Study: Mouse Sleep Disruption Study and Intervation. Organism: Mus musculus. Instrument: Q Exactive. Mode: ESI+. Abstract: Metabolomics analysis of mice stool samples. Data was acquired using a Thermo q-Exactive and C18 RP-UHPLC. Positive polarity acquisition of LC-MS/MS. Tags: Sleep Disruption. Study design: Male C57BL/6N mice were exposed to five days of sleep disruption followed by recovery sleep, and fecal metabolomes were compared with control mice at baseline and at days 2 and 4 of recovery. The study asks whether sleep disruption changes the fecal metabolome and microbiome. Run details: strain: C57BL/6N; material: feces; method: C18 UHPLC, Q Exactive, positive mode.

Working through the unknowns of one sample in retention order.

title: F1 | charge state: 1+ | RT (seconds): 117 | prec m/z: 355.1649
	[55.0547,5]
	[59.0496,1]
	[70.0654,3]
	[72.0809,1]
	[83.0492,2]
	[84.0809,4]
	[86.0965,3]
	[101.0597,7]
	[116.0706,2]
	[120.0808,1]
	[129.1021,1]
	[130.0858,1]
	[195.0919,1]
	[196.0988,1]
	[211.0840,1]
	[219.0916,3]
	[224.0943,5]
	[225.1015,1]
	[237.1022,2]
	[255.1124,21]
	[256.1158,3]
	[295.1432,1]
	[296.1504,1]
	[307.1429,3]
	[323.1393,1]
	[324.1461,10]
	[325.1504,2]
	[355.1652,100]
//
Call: Formula candidates: C20H23N2O4+ (91% of fragment height). Top candidate: [M+H]+ of C20H22N2O4. Under C20H23N2O4+: fragments: 323.1393 C19H19N2O3+, 307.1429 C19H19N2O2+, 295.1432 C18H19N2O2+, 255.1124 C15H15N2O2+, 237.1022 C15H13N2O+, 225.1015 C14H13N2O+, 219.0916 C15H11N2+, 195.0919 C13H11N2+, 129.1021 C6H13N2O+, 120.0808 C8H10N+, 116.0706 C5H10NO2+, 101.0597 C5H9O2+, 86.0965 C5H12N+, 84.0809 C5H10N+, 83.0492 C5H7O+, 72.0809 C4H10N+, 70.0654 C4H8N+, 59.0496 C3H7O+, 55.0547 C4H7+.

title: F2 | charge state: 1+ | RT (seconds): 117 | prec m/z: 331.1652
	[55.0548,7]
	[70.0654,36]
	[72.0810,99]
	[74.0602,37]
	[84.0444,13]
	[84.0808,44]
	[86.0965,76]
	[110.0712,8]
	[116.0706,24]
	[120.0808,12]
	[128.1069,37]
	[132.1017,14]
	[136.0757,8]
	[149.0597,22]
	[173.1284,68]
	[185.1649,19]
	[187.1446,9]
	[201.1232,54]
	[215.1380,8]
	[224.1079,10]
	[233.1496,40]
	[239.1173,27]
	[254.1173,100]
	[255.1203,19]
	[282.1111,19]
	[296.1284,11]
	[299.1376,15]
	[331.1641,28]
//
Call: Formula candidates: C18H23N2O4+ (96% of fragment height). Top candidate: [M+H]+ of C18H22N2O4. Under C18H23N2O4+: peaks explained: 299.1376 C17H19N2O3+, 296.1284 C18H18NO3+, 282.1111 C17H16NO3+, 254.1173 C16H16NO2+, 239.1173 C15H15N2O+, 224.1079 C15H14NO+, 215.1380 C10H19N2O3+, 201.1232 C9H17N2O3+, 173.1284 C8H17N2O2+, 149.0597 C9H9O2+, 136.0757 C8H10NO+, 132.1017 C6H14NO2+, 128.1069 C7H14NO+, 120.0808 C8H10N+, 116.0706 C5H10NO2+, 86.0965 C5H12N+, 84.0808 C5H10N+, 84.0444 C4H6NO+, 74.0602 C3H8NO+, 72.0810 C4H10N+, 70.0654 C4H8N+, 55.0548 C4H7+. Losses from the precursor: H2O + NH3 to 296.1284.

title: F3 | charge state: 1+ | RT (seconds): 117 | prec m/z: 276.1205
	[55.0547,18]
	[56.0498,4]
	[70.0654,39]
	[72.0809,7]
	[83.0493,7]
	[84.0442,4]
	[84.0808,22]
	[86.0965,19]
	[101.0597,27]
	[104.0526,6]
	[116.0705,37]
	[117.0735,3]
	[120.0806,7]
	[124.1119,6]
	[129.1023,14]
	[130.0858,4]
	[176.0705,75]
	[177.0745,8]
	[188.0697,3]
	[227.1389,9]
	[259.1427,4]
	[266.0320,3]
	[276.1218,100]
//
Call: Ion formula probably C15H18NO4+.
Assigned peaks: 55.0547 = C4H7+ | 56.0498 = C3H6N+ | 70.0654 = C4H8N+ | 72.0809 = C4H10N+ | 83.0493 = C5H7O+ | 84.0442 = C4H6NO+ | 84.0808 = C5H10N+ | 86.0965 = C5H12N+ | 101.0597 = C5H9O2+ | 116.0705 = C5H10NO2+ | 120.0806 = C8H10N+ | 124.1119 = C8H14N+ | 176.0705 = C10H10NO2+ | 188.0697 = C11H10NO2+ loss of C4H8O2 | 276.1218 = C15H18NO4+ (precursor)

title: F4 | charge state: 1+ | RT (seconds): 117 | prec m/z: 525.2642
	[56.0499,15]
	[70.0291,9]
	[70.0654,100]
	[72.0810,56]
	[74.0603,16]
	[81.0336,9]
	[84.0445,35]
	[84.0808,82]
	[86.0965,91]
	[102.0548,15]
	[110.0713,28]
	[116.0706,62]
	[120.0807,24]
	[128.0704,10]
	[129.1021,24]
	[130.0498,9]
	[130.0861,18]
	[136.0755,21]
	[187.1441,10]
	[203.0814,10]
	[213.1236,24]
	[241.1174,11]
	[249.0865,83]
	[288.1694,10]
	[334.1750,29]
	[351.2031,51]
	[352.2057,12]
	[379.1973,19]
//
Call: By mass alone: 130.0498 C5H8NO3+, 120.0807 C8H10N+, 116.0706 C5H10NO2+, 102.0548 C4H8NO2+, 86.0965 C5H12N+, 84.0808 C5H10N+, 84.0445 C4H6NO+, 74.0603 C3H8NO+, 72.0810 C4H10N+, 70.0654 C4H8N+, 70.0291 C3H4NO+, 56.0499 C3H6N+.

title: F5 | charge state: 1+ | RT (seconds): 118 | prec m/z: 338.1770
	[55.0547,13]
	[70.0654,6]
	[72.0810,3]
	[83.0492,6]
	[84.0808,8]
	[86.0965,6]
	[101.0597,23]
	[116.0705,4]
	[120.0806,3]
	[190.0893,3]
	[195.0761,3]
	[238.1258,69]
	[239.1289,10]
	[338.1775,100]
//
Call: Formula candidates: C18H28NO3S+ (87% of fragment height). By mass alone: 116.0705 C5H10NO2+, 86.0965 C5H12N+, 84.0808 C5H10N+, 70.0654 C4H8N+, 55.0547 C4H7+.

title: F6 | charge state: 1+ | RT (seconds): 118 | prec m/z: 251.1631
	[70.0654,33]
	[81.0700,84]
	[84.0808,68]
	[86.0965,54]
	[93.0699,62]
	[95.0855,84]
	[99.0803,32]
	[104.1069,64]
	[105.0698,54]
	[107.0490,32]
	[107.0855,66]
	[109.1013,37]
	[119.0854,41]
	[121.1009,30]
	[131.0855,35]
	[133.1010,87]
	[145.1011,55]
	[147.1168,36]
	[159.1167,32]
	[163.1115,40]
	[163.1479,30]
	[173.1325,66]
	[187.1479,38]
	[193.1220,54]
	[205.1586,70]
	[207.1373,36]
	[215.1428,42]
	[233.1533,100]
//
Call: Losses from the precursor: H2O to 233.1533, 2 H2O to 215.1428, CH2O2 to 205.1586, CH2O2 + H2O to 187.1479. By mass alone: 173.1325 C13H17+, 163.1479 C12H19+, 159.1167 C12H15+, 147.1168 C11H15+, 145.1011 C11H13+, 133.1010 C10H13+, 131.0855 C10H11+, 121.1009 C9H13+, 119.0854 C9H11+, 109.1013 C8H13+, 107.0855 C8H11+, 105.0698 C8H9+, 104.1069 C5H14NO+, 95.0855 C7H11+, 93.0699 C7H9+, 86.0965 C5H12N+, 84.0808 C5H10N+, 81.0700 C6H9+, 70.0654 C4H8N+.

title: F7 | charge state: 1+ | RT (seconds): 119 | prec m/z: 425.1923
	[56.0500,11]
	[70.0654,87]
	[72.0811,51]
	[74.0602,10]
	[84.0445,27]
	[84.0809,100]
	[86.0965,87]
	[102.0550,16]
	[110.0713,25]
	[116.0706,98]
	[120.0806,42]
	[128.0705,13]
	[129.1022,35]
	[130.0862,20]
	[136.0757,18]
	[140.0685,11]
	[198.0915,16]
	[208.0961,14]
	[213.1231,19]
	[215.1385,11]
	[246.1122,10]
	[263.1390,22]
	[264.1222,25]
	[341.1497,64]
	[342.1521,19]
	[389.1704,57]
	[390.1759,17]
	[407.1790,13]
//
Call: Likely formula C20H28N2O8 ([M+H]+, ion C20H29N2O8+). Class: Carboxylic acids and derivatives.
Structure candidates for C20H28N2O8 [M+H]+, most likely first: 0.12 O=C(CNC(Cc1ccccc1)C(=O)N1CCCC1C(=O)O)C(O)C(O)C(O)CO (in silico) | 0.04 O=C(O)C1CCCN1C(=O)C(Cc1ccccc1)NCC1(O)OC(CO)C(O)C1O (in silico) | 0.84 other
Assigned peaks: 56.0500 = C3H6N+ | 70.0654 = C4H8N+ | 72.0811 = C4H10N+ | 74.0602 = C3H8NO+ | 84.0445 = C4H6NO+ | 84.0809 = C5H10N+ | 86.0965 = C5H12N+ | 102.0550 = C4H8NO2+ | 116.0706 = C5H10NO2+ | 120.0806 = C8H10N+ | 128.0705 = C6H10NO2+ | 129.1022 = C6H13N2O+ | 136.0757 = C8H10NO+ | 198.0915 = C13H12NO+ | 208.0961 = C11H14NO3+ | 213.1231 = C10H17N2O3+ | 215.1385 = C10H19N2O3+ | 246.1122 = C14H16NO3+ | 263.1390 = C14H19N2O3+ | 264.1222 = C14H18NO4+ | 341.1497 = C19H21N2O4+ loss of CH8O4 | 389.1704 = C20H25N2O6+ loss of 2 H2O | 407.1790 = C20H27N2O7+ loss of H2O

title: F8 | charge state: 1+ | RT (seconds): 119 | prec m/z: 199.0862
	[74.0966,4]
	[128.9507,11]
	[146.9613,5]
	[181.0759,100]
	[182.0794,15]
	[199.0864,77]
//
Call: Likely formula C12H10N2O ([M+H]+, ion C12H11N2O+).
Structure candidates for C12H10N2O [M+H]+, most likely first: 0.07 OCc1nccc2c1[nH]c1ccccc12 | 0.04 9H-pyrido[3,4-b]indol-3-ylmethanol, OCc1cc2c(cn1)[nH]c1ccccc12 | 0.89 other
Assigned peaks: 181.0759 = C12H9N2+ loss of H2O | 199.0864 = C12H11N2O+ (precursor)

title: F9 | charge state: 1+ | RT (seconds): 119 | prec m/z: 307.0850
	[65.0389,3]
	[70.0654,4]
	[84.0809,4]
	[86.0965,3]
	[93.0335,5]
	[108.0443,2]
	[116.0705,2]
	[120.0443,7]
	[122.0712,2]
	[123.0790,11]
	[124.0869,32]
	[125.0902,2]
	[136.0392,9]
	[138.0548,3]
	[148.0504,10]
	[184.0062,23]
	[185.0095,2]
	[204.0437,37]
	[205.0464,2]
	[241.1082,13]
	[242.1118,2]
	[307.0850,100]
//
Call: [M+H]+ of C13H14N4O3S, probably Cc1cc(C)nc(NS(=O)(=O)c2ccc(NC=O)cc2)n1. Class: Benzene and substituted derivatives.
Structure candidates for C13H14N4O3S [M+H]+, most likely first: 0.73 Cc1cc(C)nc(NS(=O)(=O)c2ccc(NC=O)cc2)n1 | 0.27 other
Assigned peaks: 65.0389 = C5H5+ | 70.0654 = C4H8N+ | 84.0809 = C5H10N+ | 93.0335 = C6H5O+ | 108.0443 = C6H6NO+ | 116.0705 = C5H10NO2+ | 120.0443 = C7H6NO+ from *c1ccc(NC=O)cc1 | 122.0712 = C6H8N3+ from *Nc1nc(C)cc(C)n1 | 123.0790 = C6H9N3+• | 124.0869 = C6H10N3+ from *Nc1nc(C)cc(C)n1 | 136.0392 = C7H6NO2+ | 138.0548 = C7H8NO2+ | 148.0504 = C7H6N3O+ | 184.0062 = C7H6NO3S+ from *S(=O)(=O)c1ccc(NC=O)cc1 | 204.0437 = C6H10N3O3S+ | 241.1082 = C13H13N4O+ loss of H2O2S | 307.0850 = C13H15N4O3S+ (precursor)

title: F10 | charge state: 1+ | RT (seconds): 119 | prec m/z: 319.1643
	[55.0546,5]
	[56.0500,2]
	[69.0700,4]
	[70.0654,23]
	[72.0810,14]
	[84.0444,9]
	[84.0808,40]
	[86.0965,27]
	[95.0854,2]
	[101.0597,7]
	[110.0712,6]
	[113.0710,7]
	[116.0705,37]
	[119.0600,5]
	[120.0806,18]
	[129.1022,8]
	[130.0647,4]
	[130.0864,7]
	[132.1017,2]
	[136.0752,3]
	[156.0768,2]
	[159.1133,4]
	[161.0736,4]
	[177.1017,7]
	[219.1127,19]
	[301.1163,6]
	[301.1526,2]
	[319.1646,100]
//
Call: Formula candidates: C17H23N2O4+ (90% of fragment height). Top candidate: [M+H]+ of C17H22N2O4. Under C17H23N2O4+: fragments: 301.1526 C17H21N2O3+, 219.1127 C12H15N2O2+, 177.1017 C10H13N2O+, 159.1133 C7H15N2O2+, 136.0752 C8H10NO+, 132.1017 C6H14NO2+, 130.0647 C9H8N+, 129.1022 C6H13N2O+, 120.0806 C8H10N+, 119.0600 C7H7N2+, 116.0705 C5H10NO2+, 113.0710 C5H9N2O+, 101.0597 C5H9O2+, 95.0854 C7H11+, 86.0965 C5H12N+, 84.0808 C5H10N+, 84.0444 C4H6NO+, 72.0810 C4H10N+, 70.0654 C4H8N+, 69.0700 C5H9+, 56.0500 C3H6N+, 55.0546 C4H7+.

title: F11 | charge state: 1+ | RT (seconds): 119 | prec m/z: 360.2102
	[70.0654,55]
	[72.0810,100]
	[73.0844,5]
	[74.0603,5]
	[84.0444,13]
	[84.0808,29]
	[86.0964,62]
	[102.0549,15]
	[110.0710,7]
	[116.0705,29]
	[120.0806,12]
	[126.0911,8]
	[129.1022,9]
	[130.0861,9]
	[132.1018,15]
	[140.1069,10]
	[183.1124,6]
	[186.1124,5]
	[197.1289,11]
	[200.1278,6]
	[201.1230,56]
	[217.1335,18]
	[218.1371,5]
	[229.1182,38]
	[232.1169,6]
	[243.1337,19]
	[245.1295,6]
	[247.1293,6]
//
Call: Tentatively Leu-Asp-Ile, CCC(C)C(NC(=O)C(CC(=O)O)NC(=O)C(N)CC(C)C)C(=O)O or a related isomer (C16H29N3O6, [M+H]+).
Structure candidates for C16H29N3O6 [M+H]+, most likely first: 0.11 Ile-Asp-Ile, CCC(C)C(N)C(=O)NC(CC(=O)O)C(=O)NC(C(=O)O)C(C)CC | 0.08 Leu-Asp-Leu, CC(C)CC(N)C(=O)NC(CC(=O)O)C(=O)NC(CC(C)C)C(=O)O | 0.07 Leu-Asp-Ile, CCC(C)C(NC(=O)C(CC(=O)O)NC(=O)C(N)CC(C)C)C(=O)O | 0.06 Ile-Asp-Leu, CCC(C)C(N)C(=O)NC(CC(=O)O)C(=O)NC(CC(C)C)C(=O)O | 0.68 other
Assigned peaks: 70.0654 = C4H8N+ | 72.0810 = C4H10N+ | 74.0603 = C3H8NO+ | 84.0444 = C4H6NO+ | 84.0808 = C5H10N+ | 86.0964 = C5H12N+ | 102.0549 = C4H8NO2+ | 110.0710 = C5H8N3+ | 116.0705 = C5H10NO2+ | 120.0806 = C8H10N+ | 126.0911 = C7H12NO+ | 129.1022 = C6H13N2O+ | 132.1018 = C6H14NO2+ | 140.1069 = C8H14NO+ | 183.1124 = C9H15N2O2+ | 186.1124 = C9H16NO3+ | 197.1289 = C10H17N2O2+ | 200.1278 = C10H18NO3+ | 201.1230 = C9H17N2O3+ | 217.1335 = C13H17N2O+ | 229.1182 = C10H17N2O4+ | 232.1169 = C10H18NO5+ | 243.1337 = C11H19N2O4+ | 245.1295 = C14H17N2O2+ | 247.1293 = C10H19N2O5+

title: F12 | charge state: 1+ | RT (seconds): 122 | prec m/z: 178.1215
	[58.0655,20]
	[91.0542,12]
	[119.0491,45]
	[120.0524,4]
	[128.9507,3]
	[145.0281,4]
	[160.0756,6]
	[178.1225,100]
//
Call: The ion is C11H16NO+. A better scan would help confirm this.
Structure candidates for C11H16NO [M]+, most likely first: 0.14 (2-formylphenyl)methyl-trimethylazanium, C[N+](C)(C)Cc1ccccc1C=O | 0.08 trimethyl(phenacyl)azanium, C[N+](C)(C)CC(=O)c1ccccc1 | 0.05 (3-formylphenyl)methyl-trimethylazanium, C[N+](C)(C)Cc1cccc(C=O)c1 | 0.73 other
Assigned peaks: 58.0655 = C3H8N+ | 91.0542 = C7H7+ loss of C4H9NO | 119.0491 = C8H7O+ loss of C3H9N | 178.1225 = C11H16NO+ (precursor)

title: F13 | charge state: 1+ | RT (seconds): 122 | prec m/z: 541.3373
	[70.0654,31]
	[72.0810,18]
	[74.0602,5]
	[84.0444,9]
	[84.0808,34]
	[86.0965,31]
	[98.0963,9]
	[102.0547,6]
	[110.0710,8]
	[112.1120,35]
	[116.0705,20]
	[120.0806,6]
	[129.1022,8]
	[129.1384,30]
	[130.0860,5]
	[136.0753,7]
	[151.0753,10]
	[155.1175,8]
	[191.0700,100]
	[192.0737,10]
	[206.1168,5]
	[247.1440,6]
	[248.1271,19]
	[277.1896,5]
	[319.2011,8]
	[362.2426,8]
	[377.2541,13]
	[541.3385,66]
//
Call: Likely formula C30H44N4O5 ([M+H]+, ion C30H45N4O5+).
Structure candidates for C30H44N4O5 [M+H]+, most likely first: 0.06 COc1ccc(C=CC(=O)NCCCNCCCCNCCCNC(=O)CCc2ccc(O)cc2)cc1OC (in silico) | 0.04 COc1ccc(C=CC(=O)NCCCNCCCCN(CCCN)C(=O)CCc2ccc(O)cc2)cc1OC (in silico) | 0.90 other
Assigned peaks: 70.0654 = C4H8N+ | 72.0810 = C4H10N+ | 74.0602 = C3H8NO+ | 84.0444 = C4H6NO+ | 84.0808 = C5H10N+ | 86.0965 = C5H12N+ | 98.0963 = C6H12N+ | 102.0547 = C4H8NO2+ | 110.0710 = C5H8N3+ | 112.1120 = C7H14N+ | 116.0705 = C5H10NO2+ | 120.0806 = C8H10N+ | 129.1022 = C6H13N2O+ | 129.1384 = C7H17N2+ | 136.0753 = C8H10NO+ | 151.0753 = C9H11O2+ | 155.1175 = C8H15N2O+ | 191.0700 = C11H11O3+ | 206.1168 = C12H16NO2+ | 247.1440 = C14H19N2O2+ | 248.1271 = C14H18NO3+ | 277.1896 = C16H25N2O2+ | 319.2011 = C18H27N2O3+ | 362.2426 = C20H32N3O3+ | 377.2541 = C20H33N4O3+ | 541.3385 = C30H45N4O5+ (precursor)

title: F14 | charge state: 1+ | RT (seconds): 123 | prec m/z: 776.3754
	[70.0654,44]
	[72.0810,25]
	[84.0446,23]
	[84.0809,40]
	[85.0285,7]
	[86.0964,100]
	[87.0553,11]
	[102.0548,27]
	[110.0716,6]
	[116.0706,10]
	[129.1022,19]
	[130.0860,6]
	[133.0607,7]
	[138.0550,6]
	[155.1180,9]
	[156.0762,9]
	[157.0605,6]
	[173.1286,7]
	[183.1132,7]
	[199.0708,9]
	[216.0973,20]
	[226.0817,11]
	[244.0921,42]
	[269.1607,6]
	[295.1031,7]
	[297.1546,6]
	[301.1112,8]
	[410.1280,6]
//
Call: By mass alone: 157.0605 C6H9N2O3+, 156.0762 C6H10N3O2+, 155.1180 C8H15N2O+, 116.0706 C5H10NO2+, 102.0548 C4H8NO2+, 87.0553 C3H7N2O+, 86.0964 C5H12N+, 85.0285 C4H5O2+, 84.0809 C5H10N+, 84.0446 C4H6NO+, 72.0810 C4H10N+, 70.0654 C4H8N+.

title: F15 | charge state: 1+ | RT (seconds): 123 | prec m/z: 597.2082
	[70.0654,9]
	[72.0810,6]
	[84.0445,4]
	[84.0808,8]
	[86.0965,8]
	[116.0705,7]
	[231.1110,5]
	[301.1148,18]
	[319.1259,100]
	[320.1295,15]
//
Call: By mass alone: 116.0705 C5H10NO2+, 86.0965 C5H12N+, 84.0808 C5H10N+, 72.0810 C4H10N+, 70.0654 C4H8N+.

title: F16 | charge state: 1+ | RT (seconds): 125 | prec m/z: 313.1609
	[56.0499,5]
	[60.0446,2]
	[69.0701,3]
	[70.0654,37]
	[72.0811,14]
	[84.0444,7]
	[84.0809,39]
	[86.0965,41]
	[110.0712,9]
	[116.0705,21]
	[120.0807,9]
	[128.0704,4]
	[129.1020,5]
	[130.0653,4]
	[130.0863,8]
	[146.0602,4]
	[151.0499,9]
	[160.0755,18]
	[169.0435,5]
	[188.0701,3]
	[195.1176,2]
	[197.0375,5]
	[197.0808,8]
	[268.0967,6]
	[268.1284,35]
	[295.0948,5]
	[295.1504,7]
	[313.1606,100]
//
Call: Losses from the precursor: H2O to 295.1504. By mass alone: 116.0705 C5H10NO2+, 86.0965 C5H12N+, 84.0809 C5H10N+, 84.0444 C4H6NO+, 72.0811 C4H10N+, 70.0654 C4H8N+, 69.0701 C5H9+, 60.0446 C2H6NO+, 56.0499 C3H6N+.

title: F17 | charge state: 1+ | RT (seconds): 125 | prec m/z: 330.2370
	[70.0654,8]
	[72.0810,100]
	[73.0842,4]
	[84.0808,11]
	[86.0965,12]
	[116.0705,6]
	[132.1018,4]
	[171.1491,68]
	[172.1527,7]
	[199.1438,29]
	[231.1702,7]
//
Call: Likely formula C16H31N3O4 ([M+H]+, ion C16H32N3O4+).
Structure candidates for C16H31N3O4 [M+H]+, most likely first: 0.29 Val-Val-Leu, CC(C)CC(NC(=O)C(NC(=O)C(N)C(C)C)C(C)C)C(=O)O | 0.18 Val-Val-Ile, CCC(C)C(NC(=O)C(NC(=O)C(N)C(C)C)C(C)C)C(=O)O | 0.53 other
Assigned peaks: 70.0654 = C4H8N+ | 72.0810 = C4H10N+ | 84.0808 = C5H10N+ | 86.0965 = C5H12N+ | 116.0705 = C5H10NO2+ | 132.1018 = C6H14NO2+ | 171.1491 = C9H19N2O+ | 199.1438 = C10H19N2O2+ | 231.1702 = C11H23N2O3+ loss of C5H9NO

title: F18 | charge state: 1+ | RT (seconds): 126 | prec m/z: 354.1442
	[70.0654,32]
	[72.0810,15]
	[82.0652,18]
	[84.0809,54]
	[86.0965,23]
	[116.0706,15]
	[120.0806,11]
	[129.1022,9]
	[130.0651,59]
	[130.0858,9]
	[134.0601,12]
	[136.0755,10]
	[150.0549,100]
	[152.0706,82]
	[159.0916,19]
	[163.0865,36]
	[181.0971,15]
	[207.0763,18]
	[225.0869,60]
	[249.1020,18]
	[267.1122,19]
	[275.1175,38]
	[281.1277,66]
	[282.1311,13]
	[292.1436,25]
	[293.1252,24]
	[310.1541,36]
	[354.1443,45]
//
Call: [M+H]+ of C19H19N3O4; best candidate, uncertain: Cc1ncc(CO)c(C2NC(C(=O)O)Cc3c2[nH]c2ccccc32)c1O.
Structure candidates for C19H19N3O4 [M+H]+, most likely first: 0.53 Cc1ncc(CO)c(C2NC(C(=O)O)Cc3c2[nH]c2ccccc32)c1O | 0.47 other
Assigned peaks: 70.0654 = C4H8N+ | 72.0810 = C4H10N+ | 82.0652 = C5H8N+ | 84.0809 = C5H10N+ | 86.0965 = C5H12N+ | 116.0706 = C5H10NO2+ | 120.0806 = C8H10N+ | 129.1022 = C6H13N2O+ | 130.0651 = C9H8N+ | 134.0601 = C8H8NO+ | 136.0755 = C8H10NO+ | 150.0549 = C8H8NO2+ | 152.0706 = C8H10NO2+ | 159.0916 = C10H11N2+ | 163.0865 = C9H11N2O+ | 181.0971 = C9H13N2O2+ | 207.0763 = C10H11N2O3+ | 225.0869 = C10H13N2O4+ | 249.1020 = C16H13N2O+ | 267.1122 = C16H15N2O2+ loss of C3H5NO2 | 275.1175 = C18H15N2O+ loss of CH5NO3 | 281.1277 = C17H17N2O2+ loss of C2H3NO2 | 292.1436 = C18H18N3O+ loss of CH2O3 | 310.1541 = C18H20N3O2+ loss of CO2 | 354.1443 = C19H20N3O4+ (precursor)

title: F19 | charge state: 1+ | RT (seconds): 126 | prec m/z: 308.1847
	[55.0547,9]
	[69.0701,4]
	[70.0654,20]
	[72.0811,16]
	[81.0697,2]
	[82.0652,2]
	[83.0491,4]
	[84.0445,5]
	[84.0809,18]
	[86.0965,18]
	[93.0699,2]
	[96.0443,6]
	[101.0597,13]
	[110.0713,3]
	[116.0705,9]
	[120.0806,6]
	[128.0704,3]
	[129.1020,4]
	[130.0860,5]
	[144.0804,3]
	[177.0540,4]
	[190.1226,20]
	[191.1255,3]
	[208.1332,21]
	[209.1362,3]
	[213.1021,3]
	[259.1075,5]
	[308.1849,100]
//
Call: Ion formula probably C17H26NO4+. A better scan would help confirm this.
Assigned peaks: 55.0547 = C4H7+ | 69.0701 = C5H9+ | 70.0654 = C4H8N+ | 72.0811 = C4H10N+ | 81.0697 = C6H9+ | 82.0652 = C5H8N+ | 83.0491 = C5H7O+ | 84.0445 = C4H6NO+ | 84.0809 = C5H10N+ | 86.0965 = C5H12N+ | 93.0699 = C7H9+ | 96.0443 = C5H6NO+ | 101.0597 = C5H9O2+ | 116.0705 = C5H10NO2+ | 120.0806 = C8H10N+ | 128.0704 = C6H10NO2+ | 144.0804 = C10H10N+ | 177.0540 = C10H9O3+ | 190.1226 = C12H16NO+ | 208.1332 = C12H18NO2+ | 308.1849 = C17H26NO4+ (precursor)
